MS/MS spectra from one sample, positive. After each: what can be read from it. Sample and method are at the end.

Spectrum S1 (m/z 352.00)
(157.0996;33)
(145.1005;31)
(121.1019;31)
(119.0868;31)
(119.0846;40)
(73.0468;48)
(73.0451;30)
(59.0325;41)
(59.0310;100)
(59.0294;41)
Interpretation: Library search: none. No formula scored well. Observed at 13.8 min.

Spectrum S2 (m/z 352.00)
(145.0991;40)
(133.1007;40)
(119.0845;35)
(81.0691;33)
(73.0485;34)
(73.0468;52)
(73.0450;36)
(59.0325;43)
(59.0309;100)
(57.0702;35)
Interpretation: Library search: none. No formula scored well. Small ions: 57.0702 C4H9+. Observed at 14.6 min.

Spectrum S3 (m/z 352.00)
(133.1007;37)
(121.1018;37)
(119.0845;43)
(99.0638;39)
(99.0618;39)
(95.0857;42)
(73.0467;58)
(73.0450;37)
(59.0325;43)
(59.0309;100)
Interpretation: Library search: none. No formula scored well. Small ions: 95.0857 C7H11+. Observed at 14.4 min.

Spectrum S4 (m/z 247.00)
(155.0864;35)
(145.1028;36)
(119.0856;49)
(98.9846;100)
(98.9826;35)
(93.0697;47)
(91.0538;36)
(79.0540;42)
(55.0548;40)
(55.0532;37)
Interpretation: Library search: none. No formula scored well. Small ions: 79.0540 C6H7+. Observed at 13.8 min.

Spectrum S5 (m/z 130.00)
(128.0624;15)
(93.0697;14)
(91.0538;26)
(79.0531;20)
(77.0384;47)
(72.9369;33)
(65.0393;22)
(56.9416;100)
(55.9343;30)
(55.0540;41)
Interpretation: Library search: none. No formula scored well. Observed at 14.1 min.

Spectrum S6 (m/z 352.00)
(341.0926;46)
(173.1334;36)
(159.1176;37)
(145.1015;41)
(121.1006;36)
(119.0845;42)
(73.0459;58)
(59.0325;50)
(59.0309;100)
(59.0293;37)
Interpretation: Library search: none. No formula scored well. Observed at 13.6 min.

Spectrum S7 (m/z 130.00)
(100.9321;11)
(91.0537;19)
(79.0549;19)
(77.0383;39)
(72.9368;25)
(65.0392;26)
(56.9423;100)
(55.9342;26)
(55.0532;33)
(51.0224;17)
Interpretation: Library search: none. No formula scored well. Observed at 14.3 min.

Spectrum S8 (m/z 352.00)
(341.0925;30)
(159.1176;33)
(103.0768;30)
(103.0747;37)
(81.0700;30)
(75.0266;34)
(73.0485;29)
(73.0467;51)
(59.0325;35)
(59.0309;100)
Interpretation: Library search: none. No formula scored well. Small ions: 81.0700 C6H9+. Observed at 14.9 min.

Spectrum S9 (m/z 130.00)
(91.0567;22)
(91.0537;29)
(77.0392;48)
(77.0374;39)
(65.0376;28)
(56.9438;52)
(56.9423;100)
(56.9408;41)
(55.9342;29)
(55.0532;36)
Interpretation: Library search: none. No formula scored well. Observed at 13.3 min.

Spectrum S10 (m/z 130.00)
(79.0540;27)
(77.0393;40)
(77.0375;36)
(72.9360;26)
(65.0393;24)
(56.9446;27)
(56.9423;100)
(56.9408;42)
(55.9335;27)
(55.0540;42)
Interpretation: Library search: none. No formula scored well. Observed at 14.2 min.

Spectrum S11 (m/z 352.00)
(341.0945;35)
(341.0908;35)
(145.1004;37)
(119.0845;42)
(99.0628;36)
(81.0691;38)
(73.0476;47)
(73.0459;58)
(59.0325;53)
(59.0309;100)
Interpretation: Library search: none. No formula scored well. Observed at 15.0 min.

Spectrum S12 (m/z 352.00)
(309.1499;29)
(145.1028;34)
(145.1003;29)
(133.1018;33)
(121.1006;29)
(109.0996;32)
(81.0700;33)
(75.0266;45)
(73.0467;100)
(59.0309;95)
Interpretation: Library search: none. No formula scored well. Small ions: 81.0700 C6H9+. Observed at 15.2 min.

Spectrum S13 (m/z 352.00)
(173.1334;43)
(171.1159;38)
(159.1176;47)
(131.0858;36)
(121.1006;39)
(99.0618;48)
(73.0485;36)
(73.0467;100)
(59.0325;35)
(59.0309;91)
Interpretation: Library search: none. No formula scored well. Small ions: 131.0858 C10H11+. Observed at 14.4 min.

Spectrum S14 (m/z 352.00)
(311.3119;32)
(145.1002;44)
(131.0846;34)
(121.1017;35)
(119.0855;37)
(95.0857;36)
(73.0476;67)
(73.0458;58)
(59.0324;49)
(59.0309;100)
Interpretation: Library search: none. No formula scored well. Small ions: 119.0855 C9H11+, 95.0857 C7H11+. Observed at 14.2 min.

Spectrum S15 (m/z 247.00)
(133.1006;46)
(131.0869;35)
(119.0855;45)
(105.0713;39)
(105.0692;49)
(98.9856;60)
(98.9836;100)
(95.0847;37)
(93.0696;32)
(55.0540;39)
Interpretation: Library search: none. No formula scored well. Small ions: 55.0540 C4H7+. Observed at 13.6 min.

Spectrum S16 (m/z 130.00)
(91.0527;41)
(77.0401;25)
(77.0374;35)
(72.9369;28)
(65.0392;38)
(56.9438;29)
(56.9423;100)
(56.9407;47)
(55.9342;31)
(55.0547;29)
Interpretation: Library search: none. No formula scored well. Observed at 13.5 min.

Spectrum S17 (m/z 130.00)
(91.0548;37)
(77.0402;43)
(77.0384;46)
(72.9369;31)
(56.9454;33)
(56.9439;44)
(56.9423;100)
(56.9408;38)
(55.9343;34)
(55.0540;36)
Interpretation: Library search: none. No formula scored well. Observed at 13.2 min.

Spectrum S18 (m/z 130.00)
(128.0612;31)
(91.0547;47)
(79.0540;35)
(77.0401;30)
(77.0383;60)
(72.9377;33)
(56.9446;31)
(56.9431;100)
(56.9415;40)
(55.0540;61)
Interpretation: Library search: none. No formula scored well. Observed at 13.2 min.

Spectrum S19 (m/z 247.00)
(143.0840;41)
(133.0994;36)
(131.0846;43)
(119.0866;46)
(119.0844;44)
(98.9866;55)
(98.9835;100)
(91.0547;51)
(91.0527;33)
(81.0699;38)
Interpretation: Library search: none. No formula scored well. Small ions: 91.0547 C7H7+. Observed at 13.2 min.

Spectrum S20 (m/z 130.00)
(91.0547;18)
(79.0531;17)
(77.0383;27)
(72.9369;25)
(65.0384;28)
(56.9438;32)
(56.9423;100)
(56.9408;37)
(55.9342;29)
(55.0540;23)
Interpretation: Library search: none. No formula scored well. Observed at 14.4 min.

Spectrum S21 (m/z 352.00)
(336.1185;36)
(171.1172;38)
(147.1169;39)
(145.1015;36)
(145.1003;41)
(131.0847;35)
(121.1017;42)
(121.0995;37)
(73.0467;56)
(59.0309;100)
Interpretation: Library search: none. No formula scored well. Small ions: 147.1169 C11H15+. Observed at 13.9 min.

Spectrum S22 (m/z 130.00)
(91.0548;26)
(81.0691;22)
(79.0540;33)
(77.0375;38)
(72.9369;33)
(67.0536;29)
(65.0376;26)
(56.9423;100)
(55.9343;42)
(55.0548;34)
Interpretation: Likely inorganic or metal-containing ion. A better scan would help confirm this. Observed at 13.7 min.

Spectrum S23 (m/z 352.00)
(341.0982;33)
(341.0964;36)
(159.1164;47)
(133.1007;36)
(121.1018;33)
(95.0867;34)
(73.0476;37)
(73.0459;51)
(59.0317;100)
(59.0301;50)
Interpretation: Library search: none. No formula scored well. Observed at 14.0 min.

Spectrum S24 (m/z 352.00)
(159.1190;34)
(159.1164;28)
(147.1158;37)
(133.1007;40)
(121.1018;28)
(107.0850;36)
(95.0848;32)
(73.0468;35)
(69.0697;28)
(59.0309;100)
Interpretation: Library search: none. No formula scored well. Small ions: 69.0697 C5H9+. Observed at 13.9 min.

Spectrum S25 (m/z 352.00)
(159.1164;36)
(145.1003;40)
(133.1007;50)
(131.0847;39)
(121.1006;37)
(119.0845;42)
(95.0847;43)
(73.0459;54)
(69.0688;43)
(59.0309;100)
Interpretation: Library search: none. No formula scored well. Observed at 13.6 min.

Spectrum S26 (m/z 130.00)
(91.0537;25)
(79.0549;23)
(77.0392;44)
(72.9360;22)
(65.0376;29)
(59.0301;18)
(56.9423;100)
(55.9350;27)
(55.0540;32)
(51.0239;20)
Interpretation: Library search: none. No formula scored well. Observed at 13.2 min.

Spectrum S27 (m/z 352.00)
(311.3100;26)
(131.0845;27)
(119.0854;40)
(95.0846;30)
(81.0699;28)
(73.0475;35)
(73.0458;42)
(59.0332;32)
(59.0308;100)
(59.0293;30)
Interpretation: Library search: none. No formula scored well. Small ions: 119.0854 C9H11+, 81.0699 C6H9+. Observed at 14.9 min.

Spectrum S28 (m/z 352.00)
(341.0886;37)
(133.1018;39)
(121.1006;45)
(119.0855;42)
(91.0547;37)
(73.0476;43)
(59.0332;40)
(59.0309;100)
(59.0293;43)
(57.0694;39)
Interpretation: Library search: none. No formula scored well. Small ions: 119.0855 C9H11+, 91.0547 C7H7+. Observed at 14.1 min.

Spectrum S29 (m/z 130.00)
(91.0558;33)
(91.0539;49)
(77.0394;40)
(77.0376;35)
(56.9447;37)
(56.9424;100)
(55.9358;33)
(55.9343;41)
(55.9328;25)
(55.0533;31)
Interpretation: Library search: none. No formula scored well. Observed at 13.5 min.

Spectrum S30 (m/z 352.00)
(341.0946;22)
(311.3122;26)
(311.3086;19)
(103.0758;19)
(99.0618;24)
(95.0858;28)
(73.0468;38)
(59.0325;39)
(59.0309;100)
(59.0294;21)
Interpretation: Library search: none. No formula scored well. Small ions: 103.0758 C5H11O2+, 95.0858 C7H11+. Observed at 15.2 min.

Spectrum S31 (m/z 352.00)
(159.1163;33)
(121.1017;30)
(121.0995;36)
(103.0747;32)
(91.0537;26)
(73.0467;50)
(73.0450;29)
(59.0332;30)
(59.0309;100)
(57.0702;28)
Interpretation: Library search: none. No formula scored well. Small ions: 57.0702 C4H9+. Observed at 14.9 min.

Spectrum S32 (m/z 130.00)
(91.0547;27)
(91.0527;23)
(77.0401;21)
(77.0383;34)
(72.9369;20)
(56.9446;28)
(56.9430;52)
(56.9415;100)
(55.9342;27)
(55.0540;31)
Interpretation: Likely inorganic or metal-containing ion. A better scan would help confirm this. Observed at 13.7 min.

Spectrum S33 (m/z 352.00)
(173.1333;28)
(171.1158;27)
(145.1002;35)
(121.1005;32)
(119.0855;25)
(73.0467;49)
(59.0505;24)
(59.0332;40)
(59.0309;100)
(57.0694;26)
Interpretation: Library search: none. No formula scored well. Small ions: 119.0855 C9H11+. Observed at 14.8 min.

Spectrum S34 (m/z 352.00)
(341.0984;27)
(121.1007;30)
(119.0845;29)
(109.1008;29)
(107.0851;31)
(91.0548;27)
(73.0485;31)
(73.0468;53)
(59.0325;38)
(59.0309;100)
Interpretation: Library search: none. No formula scored well. Observed at 14.3 min.

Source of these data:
Species named by the depositors: Water
Sample metadata: method: in-house method, reversed-phase LC-HRMS; material: river water passive sampler extract
